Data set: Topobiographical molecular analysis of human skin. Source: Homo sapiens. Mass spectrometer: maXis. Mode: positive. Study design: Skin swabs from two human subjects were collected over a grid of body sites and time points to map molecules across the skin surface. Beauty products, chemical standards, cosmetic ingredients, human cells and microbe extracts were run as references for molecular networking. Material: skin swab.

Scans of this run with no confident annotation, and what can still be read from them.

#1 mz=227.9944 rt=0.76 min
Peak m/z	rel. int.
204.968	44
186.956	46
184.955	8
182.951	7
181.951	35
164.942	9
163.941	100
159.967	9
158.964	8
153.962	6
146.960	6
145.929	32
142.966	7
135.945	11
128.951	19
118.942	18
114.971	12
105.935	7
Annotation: Reads as inorganic or metal-containing ion. Confidence 0.80.

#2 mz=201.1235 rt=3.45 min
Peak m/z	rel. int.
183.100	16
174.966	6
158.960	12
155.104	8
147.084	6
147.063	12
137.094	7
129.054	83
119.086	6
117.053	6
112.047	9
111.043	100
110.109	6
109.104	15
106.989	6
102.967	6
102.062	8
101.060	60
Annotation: Fragments: 129.054 C6H9O3+, 111.043 C6H7O2+. Best ion formula, uncertain: C9H17N2O3+. Confidence 0.53.

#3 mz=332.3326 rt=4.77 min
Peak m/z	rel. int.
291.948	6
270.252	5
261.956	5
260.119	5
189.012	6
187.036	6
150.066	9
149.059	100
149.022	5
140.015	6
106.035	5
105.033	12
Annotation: Best ion formula, uncertain: C23H42N+. Some main peaks are unassigned, so the spectrum may be mixed.

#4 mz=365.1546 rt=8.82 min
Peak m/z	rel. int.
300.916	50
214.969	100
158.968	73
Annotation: Best ion formula, uncertain: C17H30ClO4S+.

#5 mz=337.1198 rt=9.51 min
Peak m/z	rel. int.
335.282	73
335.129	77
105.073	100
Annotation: Best ion formula, uncertain: C16H23ClNaO4+. This ion alone may not settle the call.

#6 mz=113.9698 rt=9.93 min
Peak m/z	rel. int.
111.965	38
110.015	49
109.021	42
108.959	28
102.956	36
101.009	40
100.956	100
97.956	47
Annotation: Reads as inorganic or metal-containing ion. Confidence 0.80.

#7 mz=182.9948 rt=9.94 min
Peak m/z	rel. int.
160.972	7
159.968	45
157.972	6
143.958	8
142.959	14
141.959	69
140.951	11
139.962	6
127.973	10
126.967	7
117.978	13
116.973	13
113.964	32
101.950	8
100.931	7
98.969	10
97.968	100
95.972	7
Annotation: Reads as inorganic or metal-containing ion. Confidence 0.80.

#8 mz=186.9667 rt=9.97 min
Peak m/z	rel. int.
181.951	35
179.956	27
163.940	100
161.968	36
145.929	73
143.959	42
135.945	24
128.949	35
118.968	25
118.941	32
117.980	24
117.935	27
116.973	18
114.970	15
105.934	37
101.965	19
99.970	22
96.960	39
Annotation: Reads as inorganic or metal-containing ion. Confidence 0.80.
